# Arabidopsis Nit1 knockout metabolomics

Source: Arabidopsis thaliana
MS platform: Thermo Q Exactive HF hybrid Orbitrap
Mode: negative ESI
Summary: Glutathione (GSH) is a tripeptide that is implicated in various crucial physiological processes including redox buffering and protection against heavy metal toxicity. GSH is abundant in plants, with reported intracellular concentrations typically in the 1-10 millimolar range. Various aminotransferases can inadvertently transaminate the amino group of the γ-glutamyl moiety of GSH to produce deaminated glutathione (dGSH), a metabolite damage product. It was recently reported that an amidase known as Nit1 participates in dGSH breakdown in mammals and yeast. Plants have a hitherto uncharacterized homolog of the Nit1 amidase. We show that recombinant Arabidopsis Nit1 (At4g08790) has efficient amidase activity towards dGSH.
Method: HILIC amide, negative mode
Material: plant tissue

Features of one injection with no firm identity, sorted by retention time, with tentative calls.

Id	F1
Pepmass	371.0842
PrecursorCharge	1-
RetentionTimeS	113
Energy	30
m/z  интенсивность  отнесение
74.9897  100  C2H3OS-
99.0438  19  C5H7O2-
101.0227  3
119.0341  3
147.0476  66  C6H11O2S-
163.0248  4
195.0328  19  C6H11O5S-
END
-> Ion formula probably C13H23O8S2-. (p = 0.79)

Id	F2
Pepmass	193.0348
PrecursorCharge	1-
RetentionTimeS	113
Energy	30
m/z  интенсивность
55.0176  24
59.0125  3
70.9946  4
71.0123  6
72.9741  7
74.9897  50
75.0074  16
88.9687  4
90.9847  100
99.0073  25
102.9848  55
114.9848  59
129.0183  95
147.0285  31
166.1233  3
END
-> The ion is C6H9O7-. Some main peaks are unassigned, so the spectrum may be mixed.

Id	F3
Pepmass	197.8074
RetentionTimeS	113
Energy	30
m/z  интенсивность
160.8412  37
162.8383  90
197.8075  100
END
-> Likely inorganic or metal-containing ion. This scan alone may not settle the call. (p = 0.78)

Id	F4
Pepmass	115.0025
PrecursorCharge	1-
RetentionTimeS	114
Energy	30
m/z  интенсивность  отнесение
70.9949  22
71.0125  100  C3H3O2-
80.9665  5
86.9901  5
115.0027  81  C4H3O4- (precursor)
END
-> C4H3O4-; most likely C4H4O4 as [M-H]-. No structure assigned. (p = 0.90).
Candidates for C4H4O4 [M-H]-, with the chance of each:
- 0.10 Fumaric acid, O=C(O)C=CC(=O)O
- 0.90 none of these

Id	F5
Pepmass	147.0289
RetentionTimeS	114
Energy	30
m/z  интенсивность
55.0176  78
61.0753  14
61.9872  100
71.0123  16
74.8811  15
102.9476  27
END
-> Likely inorganic or metal-containing ion. (p = 0.80)

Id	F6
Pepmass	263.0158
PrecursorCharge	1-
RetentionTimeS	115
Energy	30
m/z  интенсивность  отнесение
61.9870  100
72.9918  16  C2HO3-
99.0075  10  C4H3O3-
111.0074  2
112.9868  8  C4HO4-
117.0184  12  C4H5O4-
173.0079  12  C6H5O6-
200.0185  5
END
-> Ion formula probably C7H7N2O9-. (p = 0.70)

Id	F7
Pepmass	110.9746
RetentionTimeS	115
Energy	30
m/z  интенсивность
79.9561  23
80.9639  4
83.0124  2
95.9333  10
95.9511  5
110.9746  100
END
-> Likely inorganic or metal-containing ion. (p = 0.80)

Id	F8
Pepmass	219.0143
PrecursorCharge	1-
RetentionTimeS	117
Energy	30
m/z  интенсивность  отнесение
54.9352  5
57.0332  30  C3H5O-
61.9869  7
71.0124  28  C3H3O2-
73.0282  12  C3H5O2-
83.0125  12  C4H3O2-
83.0490  100
85.0282  20  C4H5O2-
99.0077  69  C4H3O3-
101.0598  7
111.0075  33  C5H3O3-
127.0389  8
129.0182  45  C5H5O4-
145.0498  82
END
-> Ion formula probably C7H7O8-. (p = 0.62)

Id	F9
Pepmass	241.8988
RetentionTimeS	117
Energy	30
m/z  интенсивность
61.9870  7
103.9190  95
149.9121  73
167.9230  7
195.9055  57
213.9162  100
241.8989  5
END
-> Likely inorganic or metal-containing ion. (p = 0.80)

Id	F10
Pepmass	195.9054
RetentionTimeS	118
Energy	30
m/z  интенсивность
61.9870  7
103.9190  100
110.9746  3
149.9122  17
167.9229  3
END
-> Likely inorganic or metal-containing ion. (p = 0.80)

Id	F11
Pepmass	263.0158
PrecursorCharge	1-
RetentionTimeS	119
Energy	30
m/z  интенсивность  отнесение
61.9870  100
72.9918  13  C2HO3-
99.0076  12  C4H3O3-
111.0075  4
112.9870  7  C4HO4-
117.0180  12  C4H5O4-
129.0178  3
173.0084  12  C6H5O6-
200.0193  3
END
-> Ion formula probably C7H7N2O9-. (p = 0.70)

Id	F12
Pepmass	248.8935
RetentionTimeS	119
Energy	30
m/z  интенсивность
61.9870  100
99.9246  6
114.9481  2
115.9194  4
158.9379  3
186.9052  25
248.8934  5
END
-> Likely inorganic or metal-containing ion. (p = 0.80)

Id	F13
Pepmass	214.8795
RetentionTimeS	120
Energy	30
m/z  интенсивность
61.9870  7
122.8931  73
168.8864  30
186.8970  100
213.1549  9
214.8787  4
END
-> Likely inorganic or metal-containing ion. (p = 0.80)

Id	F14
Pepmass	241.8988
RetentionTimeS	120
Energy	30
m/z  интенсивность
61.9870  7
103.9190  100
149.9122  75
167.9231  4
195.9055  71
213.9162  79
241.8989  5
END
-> Likely inorganic or metal-containing ion. (p = 0.80)

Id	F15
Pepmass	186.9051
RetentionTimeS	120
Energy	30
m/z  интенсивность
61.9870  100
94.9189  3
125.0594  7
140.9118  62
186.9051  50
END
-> Likely inorganic or metal-containing ion. (p = 0.80)
